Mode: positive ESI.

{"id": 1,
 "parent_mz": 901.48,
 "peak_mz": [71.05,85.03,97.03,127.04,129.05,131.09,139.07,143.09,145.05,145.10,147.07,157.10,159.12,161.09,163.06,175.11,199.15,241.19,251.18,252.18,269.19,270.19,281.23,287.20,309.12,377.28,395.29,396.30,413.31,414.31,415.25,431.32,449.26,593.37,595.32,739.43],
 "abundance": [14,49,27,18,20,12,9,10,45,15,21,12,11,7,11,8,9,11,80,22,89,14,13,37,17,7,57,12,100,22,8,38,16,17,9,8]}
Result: Best ion formula, uncertain: C45H73O18+. Class: Steroids and steroid derivatives. RT = 192 s

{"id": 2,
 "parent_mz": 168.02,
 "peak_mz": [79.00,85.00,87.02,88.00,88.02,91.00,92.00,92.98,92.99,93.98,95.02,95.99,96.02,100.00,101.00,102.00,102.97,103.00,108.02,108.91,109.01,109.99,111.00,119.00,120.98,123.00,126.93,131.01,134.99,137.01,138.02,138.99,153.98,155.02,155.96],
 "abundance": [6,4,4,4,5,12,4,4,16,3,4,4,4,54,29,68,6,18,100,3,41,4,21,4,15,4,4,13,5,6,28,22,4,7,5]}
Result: Reads as magnesium adduct ion (MgC5H8N2OS+). RT = 199 s

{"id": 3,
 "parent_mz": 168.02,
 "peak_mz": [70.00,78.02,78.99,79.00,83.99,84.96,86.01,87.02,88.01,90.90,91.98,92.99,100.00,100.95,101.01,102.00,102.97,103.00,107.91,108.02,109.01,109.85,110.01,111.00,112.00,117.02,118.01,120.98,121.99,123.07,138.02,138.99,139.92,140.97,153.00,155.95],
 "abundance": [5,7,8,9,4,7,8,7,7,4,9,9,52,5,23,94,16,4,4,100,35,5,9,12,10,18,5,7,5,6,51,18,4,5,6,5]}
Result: Reads as magnesium adduct ion (MgC5H8N2OS+). RT = 200 s

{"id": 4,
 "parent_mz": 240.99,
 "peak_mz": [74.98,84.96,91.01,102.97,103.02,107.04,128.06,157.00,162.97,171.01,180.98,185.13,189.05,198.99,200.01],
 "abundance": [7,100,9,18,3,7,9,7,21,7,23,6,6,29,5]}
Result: Likely inorganic or metal-containing ion. RT = 200 s

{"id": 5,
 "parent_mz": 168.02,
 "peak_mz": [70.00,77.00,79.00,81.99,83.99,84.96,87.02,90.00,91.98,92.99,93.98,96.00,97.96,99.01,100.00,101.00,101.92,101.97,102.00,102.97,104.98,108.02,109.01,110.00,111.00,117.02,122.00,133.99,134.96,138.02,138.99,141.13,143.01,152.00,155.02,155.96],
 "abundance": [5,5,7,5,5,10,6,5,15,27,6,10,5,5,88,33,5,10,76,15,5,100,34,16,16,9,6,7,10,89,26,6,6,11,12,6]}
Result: Reads as magnesium adduct ion (MgC5H8N2OS+). RT = 217 s

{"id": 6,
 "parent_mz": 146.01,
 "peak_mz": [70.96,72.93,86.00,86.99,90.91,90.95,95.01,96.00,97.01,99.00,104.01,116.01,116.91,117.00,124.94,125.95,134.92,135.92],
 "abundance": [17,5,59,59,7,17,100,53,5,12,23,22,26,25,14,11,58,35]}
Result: Likely inorganic or metal-containing ion. A better scan would help confirm this. RT = 227 s

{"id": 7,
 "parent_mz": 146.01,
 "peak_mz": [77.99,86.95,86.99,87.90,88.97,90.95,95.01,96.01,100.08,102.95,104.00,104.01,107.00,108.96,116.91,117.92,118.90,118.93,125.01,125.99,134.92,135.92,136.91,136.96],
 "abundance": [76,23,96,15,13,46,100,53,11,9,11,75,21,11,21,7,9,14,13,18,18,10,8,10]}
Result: Likely inorganic or metal-containing ion. A better scan would help confirm this. RT = 229 s

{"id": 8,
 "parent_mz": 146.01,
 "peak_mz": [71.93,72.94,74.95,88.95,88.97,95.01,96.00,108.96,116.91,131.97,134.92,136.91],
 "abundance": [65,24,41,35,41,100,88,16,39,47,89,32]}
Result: Likely inorganic or metal-containing ion. A better scan would help confirm this. RT = 244 s

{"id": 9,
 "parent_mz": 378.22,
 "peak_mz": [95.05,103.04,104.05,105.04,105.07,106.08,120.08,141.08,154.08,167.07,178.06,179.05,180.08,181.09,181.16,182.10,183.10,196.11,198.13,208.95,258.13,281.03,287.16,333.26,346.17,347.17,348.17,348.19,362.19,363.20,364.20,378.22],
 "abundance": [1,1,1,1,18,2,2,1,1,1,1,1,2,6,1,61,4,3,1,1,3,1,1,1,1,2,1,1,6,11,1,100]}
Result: [M+H]+ of C28H27N; best candidate, uncertain: 4-(1-phenylethyl)-N-[4-(1-phenylethyl)phenyl]aniline, CC(c1ccccc1)c1ccc(Nc2ccc(C(C)c3ccccc3)cc2)cc1. RT = 281 s.
Structure candidates for C28H27N [M+H]+, most likely first: 4-(1-phenylethyl)-N-[4-(1-phenylethyl)phenyl]aniline, CC(c1ccccc1)c1ccc(Nc2ccc(C(C)c3ccccc3)cc2)cc1 (65%); other (35%)

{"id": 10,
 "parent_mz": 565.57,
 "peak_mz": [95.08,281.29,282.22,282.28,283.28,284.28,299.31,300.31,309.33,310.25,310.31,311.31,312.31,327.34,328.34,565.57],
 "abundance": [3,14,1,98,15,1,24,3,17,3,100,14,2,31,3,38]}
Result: Likely N-[2-(hexadecanoylamino)ethyl]octadecanamide, CCCCCCCCCCCCCCCCCC(=O)NCCNC(=O)CCCCCCCCCCCCCCC or a close isomer (C36H72N2O2, [M+H]+). Class: Fatty Acyls. RT = 339 s.
Structure candidates for C36H72N2O2 [M+H]+, most likely first: N-[2-(hexadecanoylamino)ethyl]octadecanamide, CCCCCCCCCCCCCCCCCC(=O)NCCNC(=O)CCCCCCCCCCCCCCC (73%); other (27%)

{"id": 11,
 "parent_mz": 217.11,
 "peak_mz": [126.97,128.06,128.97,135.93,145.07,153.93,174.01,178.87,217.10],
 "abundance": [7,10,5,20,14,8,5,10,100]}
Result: Likely inorganic or metal-containing ion. A better scan would help confirm this. RT = 355 s

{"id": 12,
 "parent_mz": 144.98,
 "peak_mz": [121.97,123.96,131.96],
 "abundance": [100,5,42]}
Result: Best ion formula, uncertain: C5H2N2NaS+. A better scan would help confirm this. RT = 357 s

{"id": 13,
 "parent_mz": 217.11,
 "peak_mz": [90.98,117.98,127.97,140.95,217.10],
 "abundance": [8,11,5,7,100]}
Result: Likely inorganic or metal-containing ion. A better scan would help confirm this. RT = 359 s

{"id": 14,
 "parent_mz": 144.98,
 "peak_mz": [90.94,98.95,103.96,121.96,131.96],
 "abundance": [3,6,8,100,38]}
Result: Reads as chromium adduct ion (CrC2H7NO3+). RT = 384 s

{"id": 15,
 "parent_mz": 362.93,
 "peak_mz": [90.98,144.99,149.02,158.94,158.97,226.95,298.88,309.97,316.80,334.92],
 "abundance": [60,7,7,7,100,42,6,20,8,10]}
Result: Reads as salt cluster ion (C5H5O10Na6+). RT = 415 s

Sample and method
MS platform: Maxis II HD Bruker q-TOF
Sample metadata: run type: standard
Study: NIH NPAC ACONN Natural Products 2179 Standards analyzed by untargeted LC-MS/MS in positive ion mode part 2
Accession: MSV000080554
